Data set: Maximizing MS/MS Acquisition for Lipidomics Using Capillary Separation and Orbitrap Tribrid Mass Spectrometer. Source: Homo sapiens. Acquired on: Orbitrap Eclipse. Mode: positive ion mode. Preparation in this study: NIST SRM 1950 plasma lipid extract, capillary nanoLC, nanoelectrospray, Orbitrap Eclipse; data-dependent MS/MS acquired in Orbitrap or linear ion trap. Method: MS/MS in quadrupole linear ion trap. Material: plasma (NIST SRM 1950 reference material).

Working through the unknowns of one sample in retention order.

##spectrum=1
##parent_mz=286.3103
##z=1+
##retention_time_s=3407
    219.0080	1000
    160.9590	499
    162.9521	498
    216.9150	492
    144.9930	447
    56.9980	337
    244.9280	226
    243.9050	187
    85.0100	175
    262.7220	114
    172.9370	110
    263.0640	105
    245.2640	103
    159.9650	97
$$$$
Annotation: Ion formula probably C18H40NO+. Much of the strong signal is not assigned to this ion.

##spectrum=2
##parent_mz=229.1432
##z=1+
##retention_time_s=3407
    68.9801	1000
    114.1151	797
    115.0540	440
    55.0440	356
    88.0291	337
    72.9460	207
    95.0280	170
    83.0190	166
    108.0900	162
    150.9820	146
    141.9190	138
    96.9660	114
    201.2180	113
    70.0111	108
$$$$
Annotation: No confident match or formula.

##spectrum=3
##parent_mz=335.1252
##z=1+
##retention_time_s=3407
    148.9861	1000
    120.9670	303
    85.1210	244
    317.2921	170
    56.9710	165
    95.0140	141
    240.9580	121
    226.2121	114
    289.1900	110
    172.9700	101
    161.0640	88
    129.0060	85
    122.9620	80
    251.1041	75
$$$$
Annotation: Ion formula probably C19H20NaO4+. This ion alone may not settle the call. Much of the strong signal is not assigned to this ion.

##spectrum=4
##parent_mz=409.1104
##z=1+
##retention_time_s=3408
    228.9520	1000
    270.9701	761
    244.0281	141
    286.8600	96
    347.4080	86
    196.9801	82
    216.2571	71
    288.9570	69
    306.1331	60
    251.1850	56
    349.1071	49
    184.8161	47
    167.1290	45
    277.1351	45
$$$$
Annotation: Ion formula probably C17H22NaO10+. A better scan would help confirm this. Much of the strong signal is not assigned to this ion.

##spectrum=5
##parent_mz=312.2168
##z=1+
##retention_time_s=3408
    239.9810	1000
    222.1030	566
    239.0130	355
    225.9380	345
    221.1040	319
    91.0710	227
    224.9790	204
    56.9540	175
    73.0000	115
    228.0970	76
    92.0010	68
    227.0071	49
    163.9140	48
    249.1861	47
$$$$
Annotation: Ion formula probably C17H30NO4+. This ion alone may not settle the call. Much of the strong signal is not assigned to this ion.

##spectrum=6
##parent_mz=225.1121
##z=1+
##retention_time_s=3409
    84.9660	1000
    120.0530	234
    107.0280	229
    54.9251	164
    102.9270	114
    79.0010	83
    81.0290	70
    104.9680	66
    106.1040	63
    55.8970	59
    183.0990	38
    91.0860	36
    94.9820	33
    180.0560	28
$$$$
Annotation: Ion formula C12H17O4+; adduct and structure open. A better scan would help confirm this. Much of the strong signal is not assigned to this ion.

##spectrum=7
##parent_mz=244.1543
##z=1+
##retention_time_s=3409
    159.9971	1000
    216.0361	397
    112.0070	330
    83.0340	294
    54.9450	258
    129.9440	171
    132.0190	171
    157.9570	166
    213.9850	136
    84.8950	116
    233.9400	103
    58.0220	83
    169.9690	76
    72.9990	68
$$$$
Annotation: Ion formula probably C12H22NO4+. Much of the strong signal is not assigned to this ion.

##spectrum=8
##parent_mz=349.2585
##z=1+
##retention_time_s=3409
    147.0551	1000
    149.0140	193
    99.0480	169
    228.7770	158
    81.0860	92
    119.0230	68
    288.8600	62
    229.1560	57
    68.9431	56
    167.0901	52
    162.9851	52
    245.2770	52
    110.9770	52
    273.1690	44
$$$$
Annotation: Ion formula probably C18H37O6+. A better scan would help confirm this. Much of the strong signal is not assigned to this ion.

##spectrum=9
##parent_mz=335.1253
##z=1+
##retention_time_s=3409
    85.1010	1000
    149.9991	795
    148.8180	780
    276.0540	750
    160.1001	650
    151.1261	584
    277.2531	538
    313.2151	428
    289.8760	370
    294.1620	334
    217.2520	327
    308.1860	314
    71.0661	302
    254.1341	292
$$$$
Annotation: Ion formula probably C19H20NaO4+. This ion alone may not settle the call. Much of the strong signal is not assigned to this ion.

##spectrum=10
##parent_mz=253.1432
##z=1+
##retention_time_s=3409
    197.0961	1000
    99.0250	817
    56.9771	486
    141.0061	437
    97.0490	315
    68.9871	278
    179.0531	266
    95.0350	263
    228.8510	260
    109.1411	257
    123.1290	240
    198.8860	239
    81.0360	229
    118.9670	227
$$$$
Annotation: No annotation.

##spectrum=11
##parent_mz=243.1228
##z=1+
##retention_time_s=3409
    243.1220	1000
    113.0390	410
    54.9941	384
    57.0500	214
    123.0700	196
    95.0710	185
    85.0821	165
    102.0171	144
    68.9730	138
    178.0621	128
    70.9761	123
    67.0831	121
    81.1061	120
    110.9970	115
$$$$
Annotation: Ion formula probably C12H19O5+. This ion alone may not settle the call. Much of the strong signal is not assigned to this ion.

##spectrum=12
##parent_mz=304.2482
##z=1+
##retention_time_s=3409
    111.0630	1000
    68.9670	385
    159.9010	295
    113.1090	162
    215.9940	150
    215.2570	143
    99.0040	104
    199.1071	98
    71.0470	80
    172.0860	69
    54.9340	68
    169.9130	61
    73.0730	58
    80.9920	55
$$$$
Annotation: Ion formula C16H34NO4+; adduct and structure open. A better scan would help confirm this. Much of the strong signal is not assigned to this ion.

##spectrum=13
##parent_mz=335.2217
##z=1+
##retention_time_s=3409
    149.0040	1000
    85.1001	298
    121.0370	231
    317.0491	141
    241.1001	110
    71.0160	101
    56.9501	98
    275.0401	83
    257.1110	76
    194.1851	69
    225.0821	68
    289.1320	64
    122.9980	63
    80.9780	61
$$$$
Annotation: Ion formula probably C20H31O4+.

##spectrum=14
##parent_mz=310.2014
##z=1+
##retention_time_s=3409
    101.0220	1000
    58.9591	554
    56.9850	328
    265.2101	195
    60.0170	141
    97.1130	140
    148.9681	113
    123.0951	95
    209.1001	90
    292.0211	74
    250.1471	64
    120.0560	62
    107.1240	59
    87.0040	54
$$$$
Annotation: Ion formula probably C17H28NO4+. Much of the strong signal is not assigned to this ion.

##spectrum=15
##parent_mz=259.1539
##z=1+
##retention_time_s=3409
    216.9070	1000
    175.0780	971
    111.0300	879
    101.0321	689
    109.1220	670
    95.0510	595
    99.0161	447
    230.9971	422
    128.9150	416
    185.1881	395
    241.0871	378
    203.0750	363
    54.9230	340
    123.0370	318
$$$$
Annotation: No confident match or formula.
